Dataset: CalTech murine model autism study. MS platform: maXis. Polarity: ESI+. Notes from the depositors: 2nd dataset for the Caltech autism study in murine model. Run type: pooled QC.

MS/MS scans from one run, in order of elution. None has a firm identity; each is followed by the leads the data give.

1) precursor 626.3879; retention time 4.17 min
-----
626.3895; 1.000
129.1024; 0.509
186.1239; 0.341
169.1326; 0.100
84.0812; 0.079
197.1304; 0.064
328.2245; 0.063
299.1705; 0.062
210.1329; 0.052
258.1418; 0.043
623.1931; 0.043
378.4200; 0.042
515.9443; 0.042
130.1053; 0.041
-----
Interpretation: No annotation.

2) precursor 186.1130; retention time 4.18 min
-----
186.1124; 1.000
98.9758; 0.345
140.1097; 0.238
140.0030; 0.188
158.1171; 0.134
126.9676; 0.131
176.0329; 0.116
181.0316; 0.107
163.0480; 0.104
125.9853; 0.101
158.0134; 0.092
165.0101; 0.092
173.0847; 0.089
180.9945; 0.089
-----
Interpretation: Ion formula probably C9H16NO3+.

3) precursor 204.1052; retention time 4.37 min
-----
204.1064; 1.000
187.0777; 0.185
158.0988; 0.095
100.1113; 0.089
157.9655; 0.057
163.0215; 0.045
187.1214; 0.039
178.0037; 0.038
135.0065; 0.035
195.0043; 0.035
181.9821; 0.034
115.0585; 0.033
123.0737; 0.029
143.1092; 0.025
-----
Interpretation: Ion formula probably C9H18NO2S+.

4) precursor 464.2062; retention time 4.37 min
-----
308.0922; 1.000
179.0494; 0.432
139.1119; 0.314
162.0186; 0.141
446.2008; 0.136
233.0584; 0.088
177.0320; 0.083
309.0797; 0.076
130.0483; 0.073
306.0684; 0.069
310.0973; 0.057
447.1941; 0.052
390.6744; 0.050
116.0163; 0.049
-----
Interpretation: [M+H]+ of C19H33N3O8S; probably 4-hydroxynonenal glutathione, CCCCCC(O)C(CC=O)SCC(NC(=O)CCC(N)C(=O)O)C(=O)NCC(=O)O or a near isomer. Class: Carboxylic acids and derivatives.
Ranked candidates for C19H33N3O8S [M+H]+: GSHNA, CCCCCC1OC(O)CC1SCC(NC(=O)CCC(N)C(=O)O)C(=O)NCC(=O)O, p=0.30; 4-hydroxynonenal glutathione, CCCCCC(O)C(CC=O)SCC(NC(=O)CCC(N)C(=O)O)C(=O)NCC(=O)O, p=0.24; other, p=0.46
Assigned peaks: 139.1119 C9H15O+; 116.0163 C4H6NOS+

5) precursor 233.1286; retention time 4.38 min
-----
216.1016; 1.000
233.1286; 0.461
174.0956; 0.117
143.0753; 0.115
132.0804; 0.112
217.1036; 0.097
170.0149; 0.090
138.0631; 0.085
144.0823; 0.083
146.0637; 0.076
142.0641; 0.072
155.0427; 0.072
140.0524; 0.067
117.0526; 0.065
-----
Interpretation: [M+H]+ of C13H16N2O2; a weak lead is Tryptophan ethyl ester, CCOC(=O)C(N)Cc1c[nH]c2ccccc12 or something close to it.
Ranked candidates for C13H16N2O2 [M+H]+: Tryptophan ethyl ester, CCOC(=O)C(N)Cc1c[nH]c2ccccc12, p=0.21; other, p=0.79
Assigned peaks: 233.1286 C13H17N2O2+ (precursor); 216.1016 C13H14NO2+ (NH3 lost); 142.0641 C10H8N+ (C3H9NO2 lost); 132.0804 C9H10N+

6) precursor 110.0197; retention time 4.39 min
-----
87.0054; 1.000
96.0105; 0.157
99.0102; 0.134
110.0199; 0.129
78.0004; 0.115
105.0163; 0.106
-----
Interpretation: Likely magnesium adduct ion: MgC2H4N3O+. This scan alone may not settle the call.

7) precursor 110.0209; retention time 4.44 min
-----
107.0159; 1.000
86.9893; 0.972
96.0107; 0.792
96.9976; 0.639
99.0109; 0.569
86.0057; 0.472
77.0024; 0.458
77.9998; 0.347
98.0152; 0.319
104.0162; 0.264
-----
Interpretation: Likely magnesium adduct ion: MgC2H4N3O+. This scan alone may not settle the call.

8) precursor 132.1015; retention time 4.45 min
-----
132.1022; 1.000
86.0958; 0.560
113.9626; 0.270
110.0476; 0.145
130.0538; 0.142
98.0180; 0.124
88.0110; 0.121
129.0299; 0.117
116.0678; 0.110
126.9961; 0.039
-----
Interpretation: Likely formula C6H13NO2 ([M+H]+, ion C6H14NO2+).

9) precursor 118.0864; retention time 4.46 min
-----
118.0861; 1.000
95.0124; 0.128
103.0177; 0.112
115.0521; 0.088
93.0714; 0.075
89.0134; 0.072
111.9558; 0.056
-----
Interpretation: Ion formula probably C5H12NO2+.

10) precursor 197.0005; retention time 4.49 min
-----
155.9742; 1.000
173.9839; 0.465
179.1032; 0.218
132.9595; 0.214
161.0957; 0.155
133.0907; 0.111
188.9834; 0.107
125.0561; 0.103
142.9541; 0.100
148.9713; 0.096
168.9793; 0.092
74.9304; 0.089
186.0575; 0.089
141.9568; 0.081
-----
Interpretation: Reads as inorganic or metal-containing ion.

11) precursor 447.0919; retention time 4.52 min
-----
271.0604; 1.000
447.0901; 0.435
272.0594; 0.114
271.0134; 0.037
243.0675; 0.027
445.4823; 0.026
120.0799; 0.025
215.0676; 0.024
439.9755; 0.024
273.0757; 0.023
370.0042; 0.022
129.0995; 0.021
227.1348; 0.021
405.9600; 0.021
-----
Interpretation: Composition C21H19O11+; not identified further. This scan alone may not settle the call.
Ranked candidates for C21H18O11 [M+H]+: O=C(O)C1OC(Oc2ccc(-c3coc4cc(O)cc(O)c4c3=O)cc2)C(O)C(O)C1O, p=0.09; O=C(O)C1OC(Oc2cc(O)c3c(=O)c(-c4ccc(O)cc4)coc3c2)C(O)C(O)C1O, p=0.03; other, p=0.88
Assigned peaks: 447.0901 C21H19O11+ (precursor); 271.0604 C15H11O5+

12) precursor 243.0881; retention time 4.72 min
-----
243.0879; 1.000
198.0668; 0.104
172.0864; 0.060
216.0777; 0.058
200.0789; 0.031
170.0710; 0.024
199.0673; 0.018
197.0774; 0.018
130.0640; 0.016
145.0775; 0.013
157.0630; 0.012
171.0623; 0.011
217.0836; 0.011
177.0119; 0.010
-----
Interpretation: Tentatively lumichrome, Cc1cc2nc3[nH]c(=O)[nH]c(=O)c3nc2cc1C (C12H10N4O2, [M+H]+). Class: Pteridines and derivatives.
Ranked candidates for C12H10N4O2 [M+H]+: lumichrome, Cc1cc2nc3[nH]c(=O)[nH]c(=O)c3nc2cc1C, p=0.56; other, p=0.44
Assigned peaks: 243.0879 C12H11N4O2+ (precursor); 216.0777 C11H10N3O2+ (HCN lost); 198.0668 C11H8N3O+ (CH3NO lost); 172.0864 C10H10N3+ (C2HNO2 lost); 170.0710 C10H8N3+ (C2H3NO2 lost); 157.0630 C9H7N3+•; 130.0640 C9H8N+

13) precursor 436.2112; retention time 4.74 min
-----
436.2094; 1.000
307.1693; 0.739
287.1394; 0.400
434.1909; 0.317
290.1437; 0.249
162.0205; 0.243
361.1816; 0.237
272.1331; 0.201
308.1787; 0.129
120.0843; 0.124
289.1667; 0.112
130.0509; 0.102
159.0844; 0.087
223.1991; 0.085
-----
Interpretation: [M+H]+ of C18H33N3O7S; a weak lead is Glutamyl-S-(C8H17O)-cysteinylglycine, CCCCCCCC(O)SCC(NC(=O)CCC(N)C(=O)O)C(=O)NCC(=O)O or something close to it. This scan alone may not settle the call.
Ranked candidates for C18H33N3O7S [M+H]+: Glutamyl-S-(C8H17O)-cysteinylglycine, CCCCCCCC(O)SCC(NC(=O)CCC(N)C(=O)O)C(=O)NCC(=O)O, p=0.08; CCC(O)CCCCCSCC(NC(=O)CCC(N)C(=O)O)C(=O)NCC(=O)O (in silico), p=0.05; NC(CCC(=O)NC(CSCCCCCCCCO)C(=O)NCC(=O)O)C(=O)O (in silico), p=0.04; other, p=0.83
Assigned peaks: 436.2094 C18H34N3O7S+ (precursor); 308.1787 C16H26N3OS+; 307.1693 C13H27N2O4S+; 290.1437 C16H22N2OS+•; 289.1667 C17H23NO3+•; 287.1394 C16H19N2O3+; 272.1331 C16H20N2S+•; 159.0844 C8H15OS+; 120.0843 C5H14NS+

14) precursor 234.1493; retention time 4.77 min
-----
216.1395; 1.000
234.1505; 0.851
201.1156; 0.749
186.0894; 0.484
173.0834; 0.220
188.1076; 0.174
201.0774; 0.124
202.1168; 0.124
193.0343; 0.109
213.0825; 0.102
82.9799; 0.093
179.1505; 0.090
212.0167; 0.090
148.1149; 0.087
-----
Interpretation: Losses from the precursor: H2O to 216.1395, C2H6O to 188.1076.

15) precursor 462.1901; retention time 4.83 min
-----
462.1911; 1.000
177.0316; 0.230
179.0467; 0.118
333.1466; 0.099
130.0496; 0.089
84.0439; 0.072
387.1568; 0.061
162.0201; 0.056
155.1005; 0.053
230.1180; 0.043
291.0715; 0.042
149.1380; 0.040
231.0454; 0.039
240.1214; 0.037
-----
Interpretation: Ion formula probably C19H32N3O8S+.
Assigned peaks: 462.1911 C19H32N3O8S+ (precursor); 387.1568 C17H27N2O6S+ (C2H5NO2 lost); 333.1466 C14H25N2O5S+; 240.1214 C12H18NO4+; 231.0454 C11H9N3OS+•; 230.1180 C14H16NO2+; 130.0496 C5H8NO3+; 84.0439 C4H6NO+

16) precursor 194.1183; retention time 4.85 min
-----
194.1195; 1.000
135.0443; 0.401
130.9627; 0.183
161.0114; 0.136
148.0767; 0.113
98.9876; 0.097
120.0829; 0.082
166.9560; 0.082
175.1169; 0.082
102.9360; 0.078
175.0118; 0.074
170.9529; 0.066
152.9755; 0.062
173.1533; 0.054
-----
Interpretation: Losses from the precursor: C2H6O to 148.0767, C3H9N to 135.0443.

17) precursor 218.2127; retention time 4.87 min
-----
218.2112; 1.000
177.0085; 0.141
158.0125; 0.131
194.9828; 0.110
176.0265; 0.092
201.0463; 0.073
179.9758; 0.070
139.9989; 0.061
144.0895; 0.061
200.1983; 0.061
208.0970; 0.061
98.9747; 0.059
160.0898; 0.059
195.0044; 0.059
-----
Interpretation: Ion formula probably C12H28NO2+. This scan alone may not settle the call.

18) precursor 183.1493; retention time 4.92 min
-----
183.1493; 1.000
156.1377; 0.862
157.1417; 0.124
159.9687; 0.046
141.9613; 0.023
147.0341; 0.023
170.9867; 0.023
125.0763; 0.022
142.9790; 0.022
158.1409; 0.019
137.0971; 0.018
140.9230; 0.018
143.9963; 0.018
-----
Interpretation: Likely formula C10H18N2O ([M+H]+, ion C10H19N2O+). This scan alone may not settle the call.
Assigned peaks: 183.1493 C10H19N2O+ (precursor); 156.1377 C9H18NO+ (HCN lost)

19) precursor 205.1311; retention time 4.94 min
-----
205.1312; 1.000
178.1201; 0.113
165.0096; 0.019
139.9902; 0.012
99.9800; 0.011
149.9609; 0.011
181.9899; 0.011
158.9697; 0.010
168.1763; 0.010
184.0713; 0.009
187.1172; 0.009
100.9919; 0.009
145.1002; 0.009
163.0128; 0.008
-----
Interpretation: Composition C10H18N2NaO+; not identified further. This scan alone may not settle the call.
Assigned peaks: 205.1312 C10H18N2NaO+ (precursor); 178.1201 C9H17NNaO+ (HCN lost)

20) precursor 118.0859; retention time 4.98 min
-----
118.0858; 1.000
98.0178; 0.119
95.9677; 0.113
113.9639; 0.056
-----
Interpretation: Ion formula probably C5H12NO2+.

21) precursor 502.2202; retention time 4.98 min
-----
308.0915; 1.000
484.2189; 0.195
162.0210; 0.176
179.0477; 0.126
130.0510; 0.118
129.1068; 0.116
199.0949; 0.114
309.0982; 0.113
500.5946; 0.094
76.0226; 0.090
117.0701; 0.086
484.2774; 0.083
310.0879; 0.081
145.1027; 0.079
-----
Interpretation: No annotation.

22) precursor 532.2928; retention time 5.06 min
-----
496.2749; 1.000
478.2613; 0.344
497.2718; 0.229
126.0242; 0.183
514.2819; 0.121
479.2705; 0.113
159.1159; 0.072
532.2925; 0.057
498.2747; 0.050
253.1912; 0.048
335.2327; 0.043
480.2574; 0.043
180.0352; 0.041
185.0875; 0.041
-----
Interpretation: Likely formula C26H45NO8S ([M+H]+, ion C26H46NO8S+). Class: Steroids and steroid derivatives.
Assigned peaks: 532.2925 C26H46NO8S+ (precursor); 514.2819 C26H44NO7S+ (H2O lost); 496.2749 C26H42NO6S+ (2 H2O lost); 479.2705 C26H41NO5S+•; 478.2613 C26H40NO5S+ (3 H2O lost); 159.1159 C12H15+

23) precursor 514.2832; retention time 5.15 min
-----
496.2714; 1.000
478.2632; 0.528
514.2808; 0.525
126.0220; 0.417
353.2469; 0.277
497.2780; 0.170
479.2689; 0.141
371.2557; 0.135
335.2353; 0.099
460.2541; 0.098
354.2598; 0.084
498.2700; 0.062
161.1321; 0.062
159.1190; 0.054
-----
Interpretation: Likely formula C26H43NO7S ([M+H]+, ion C26H44NO7S+). Class: Steroids and steroid derivatives.
Ranked candidates for C26H43NO7S [M+H]+: CC(CCC(=O)NCCS(=O)(=O)O)C1CCC2C3C(=O)C(O)C4CC(O)CCC4(C)C3CCC12C (in silico), p=0.11; 7-oxo-taurodeoxycholate, CC(CCC(=O)NCCS(=O)(=O)O)C1CCC2C3C(=O)CC4CC(O)CCC4(C)C3CC(O)C12C, p=0.09; other, p=0.80
Assigned peaks: 514.2808 C26H44NO7S+ (precursor); 497.2780 C26H43NO6S+•; 496.2714 C26H42NO6S+ (H2O lost); 478.2632 C26H40NO5S+ (2 H2O lost); 371.2557 C24H35O3+; 353.2469 C24H33O2+; 335.2353 C24H31O+; 161.1321 C12H17+; 159.1190 C9H19S+; 126.0220 C2H8NO3S+

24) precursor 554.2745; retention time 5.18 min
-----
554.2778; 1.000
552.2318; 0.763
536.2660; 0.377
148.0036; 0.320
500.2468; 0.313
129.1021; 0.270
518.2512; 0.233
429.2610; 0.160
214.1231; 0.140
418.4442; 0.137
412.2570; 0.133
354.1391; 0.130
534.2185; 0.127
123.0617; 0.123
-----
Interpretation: Ion formula probably C26H45NNaO8S+.

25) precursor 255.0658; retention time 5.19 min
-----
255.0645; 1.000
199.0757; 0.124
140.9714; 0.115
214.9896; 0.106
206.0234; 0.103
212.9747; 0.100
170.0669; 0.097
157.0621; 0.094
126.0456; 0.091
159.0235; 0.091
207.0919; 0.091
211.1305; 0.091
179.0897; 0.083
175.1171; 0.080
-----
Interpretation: Ion formula probably C15H11O4+.

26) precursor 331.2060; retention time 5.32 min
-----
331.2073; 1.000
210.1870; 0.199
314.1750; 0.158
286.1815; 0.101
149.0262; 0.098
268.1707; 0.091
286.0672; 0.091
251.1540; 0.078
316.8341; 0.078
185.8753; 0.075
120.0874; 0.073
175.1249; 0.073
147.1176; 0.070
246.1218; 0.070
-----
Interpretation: Not annotated.

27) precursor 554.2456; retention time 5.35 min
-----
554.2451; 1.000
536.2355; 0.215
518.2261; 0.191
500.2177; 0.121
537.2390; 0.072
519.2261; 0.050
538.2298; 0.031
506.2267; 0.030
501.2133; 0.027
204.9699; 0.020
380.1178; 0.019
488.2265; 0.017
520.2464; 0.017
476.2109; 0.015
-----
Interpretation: Formula candidates: C27H37N3NaO8+, score 0.13; C27H35F3N3O6+, score 0.11. Losses from the precursor: H2O to 536.2355, 2 H2O to 518.2261.

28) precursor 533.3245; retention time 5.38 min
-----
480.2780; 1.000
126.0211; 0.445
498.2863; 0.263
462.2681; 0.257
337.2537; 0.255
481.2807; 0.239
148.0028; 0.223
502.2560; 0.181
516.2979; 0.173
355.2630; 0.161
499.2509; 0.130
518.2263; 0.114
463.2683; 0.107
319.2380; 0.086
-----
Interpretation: [M+NH4]+ of C26H45NO7S; a weak lead is taurohyocholic acid, CC(CCC(=O)NCCS(=O)(=O)O)C1CCC2C3C(O)C(O)C4CC(O)CCC4(C)C3CCC12C or something close to it. Class: Steroids and steroid derivatives.
Ranked candidates for C26H45NO7S [M+NH4]+: taurohyocholic acid, CC(CCC(=O)NCCS(=O)(=O)O)C1CCC2C3C(O)C(O)C4CC(O)CCC4(C)C3CCC12C, p=0.12; other, p=0.88
Assigned peaks: 516.2979 C26H46NO7S+ (NH3 lost); 498.2863 C26H44NO6S+ (H2O + NH3 lost); 480.2780 C26H42NO5S+ (2 H2O + NH3 lost); 462.2681 C26H40NO4S+ (H9NO3 lost); 355.2630 C24H35O2+; 319.2380 C19H31N2O2+

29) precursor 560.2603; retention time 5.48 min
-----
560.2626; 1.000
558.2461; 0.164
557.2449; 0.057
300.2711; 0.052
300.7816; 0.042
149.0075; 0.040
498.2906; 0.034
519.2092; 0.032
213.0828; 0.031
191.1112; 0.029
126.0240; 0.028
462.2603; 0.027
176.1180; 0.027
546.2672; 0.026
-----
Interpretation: No confident match or formula.
